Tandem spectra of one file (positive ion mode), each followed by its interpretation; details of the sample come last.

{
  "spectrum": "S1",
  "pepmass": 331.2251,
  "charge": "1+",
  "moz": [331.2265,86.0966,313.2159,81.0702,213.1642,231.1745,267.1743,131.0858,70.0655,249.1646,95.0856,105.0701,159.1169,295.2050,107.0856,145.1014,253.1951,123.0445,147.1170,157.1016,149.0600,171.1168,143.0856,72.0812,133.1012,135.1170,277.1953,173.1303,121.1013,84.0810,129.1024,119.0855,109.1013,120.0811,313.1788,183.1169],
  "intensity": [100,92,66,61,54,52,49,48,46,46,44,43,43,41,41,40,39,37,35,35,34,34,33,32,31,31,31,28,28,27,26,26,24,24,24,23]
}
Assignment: Precursor loses H2O to 313.2159, 2 H2O to 295.2050. By mass alone: 171.1168 C13H15+, 159.1169 C12H15+, 147.1170 C11H15+, 145.1014 C11H13+, 143.0856 C11H11+, 135.1170 C10H15+, 133.1012 C10H13+, 131.0858 C10H11+, 123.0445 C7H7O2+, 121.1013 C9H13+, 120.0811 C8H10N+, 119.0855 C9H11+, 109.1013 C8H13+, 107.0856 C8H11+, 105.0701 C8H9+, 95.0856 C7H11+, 86.0966 C5H12N+, 84.0810 C5H10N+, 81.0702 C6H9+, 72.0812 C4H10N+, 70.0655 C4H8N+. Elutes at 145 s.

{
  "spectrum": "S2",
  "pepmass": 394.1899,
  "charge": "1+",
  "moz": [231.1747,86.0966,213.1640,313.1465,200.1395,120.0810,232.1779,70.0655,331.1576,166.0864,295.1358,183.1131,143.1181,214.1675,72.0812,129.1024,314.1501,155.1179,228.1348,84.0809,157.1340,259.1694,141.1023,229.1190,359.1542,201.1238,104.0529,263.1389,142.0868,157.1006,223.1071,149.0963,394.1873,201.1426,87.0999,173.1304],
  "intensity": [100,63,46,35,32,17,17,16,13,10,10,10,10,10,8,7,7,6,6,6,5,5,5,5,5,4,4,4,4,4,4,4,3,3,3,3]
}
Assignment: By mass alone: 157.1340 C8H17N2O+, 120.0810 C8H10N+, 86.0966 C5H12N+, 84.0809 C5H10N+, 72.0812 C4H10N+, 70.0655 C4H8N+. Elutes at 145 s.

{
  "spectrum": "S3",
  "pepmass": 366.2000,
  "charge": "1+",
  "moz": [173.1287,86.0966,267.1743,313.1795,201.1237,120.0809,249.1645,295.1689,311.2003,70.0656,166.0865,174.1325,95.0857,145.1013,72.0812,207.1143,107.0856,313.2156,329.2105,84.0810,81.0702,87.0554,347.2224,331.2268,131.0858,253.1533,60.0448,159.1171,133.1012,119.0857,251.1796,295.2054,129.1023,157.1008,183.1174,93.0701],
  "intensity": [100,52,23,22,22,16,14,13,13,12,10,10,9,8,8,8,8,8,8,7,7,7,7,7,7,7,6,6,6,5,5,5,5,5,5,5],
  "ann": ["C8H17N2O2+ loss of C10H11NO3","C5H12N+","C17H21N3+•","C18H23N3O2+•","C9H17N2O3+ loss of C9H11NO2","C8H10N+","","C18H21N3O+•","","C4H8N+","C9H12NO2+","","C7H11+","C11H13+","C4H10N+","","C8H11+","","","C5H10N+","C6H9+","C3H7N2O+","","","C10H11+","","C2H6NO+","C12H15+","C10H13+","C9H11+","","","C6H13N2O+","C12H13+","C14H15+ loss of C4H13N3O5","C7H9+"]
}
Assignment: Ion formula probably C18H28N3O5+. This scan alone may not settle the call. (p = 0.60). Elutes at 146 s.
Candidates for C18H27N3O5 [M+H]+, with the chance of each: Ser-Ile-Phe, CCC(C)C(NC(=O)C(N)CO)C(=O)NC(Cc1ccccc1)C(=O)O: 0.13 | Ser-Leu-Phe, CC(C)CC(NC(=O)C(N)CO)C(=O)NC(Cc1ccccc1)C(=O)O: 0.07 | not listed: 0.80

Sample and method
Sample origin: Rattus norvegicus
MS platform: Q Exactive
Study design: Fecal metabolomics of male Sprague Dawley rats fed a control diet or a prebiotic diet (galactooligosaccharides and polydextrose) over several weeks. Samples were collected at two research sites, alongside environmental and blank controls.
Sample metadata: material: feces
Study: ONR RatStudy
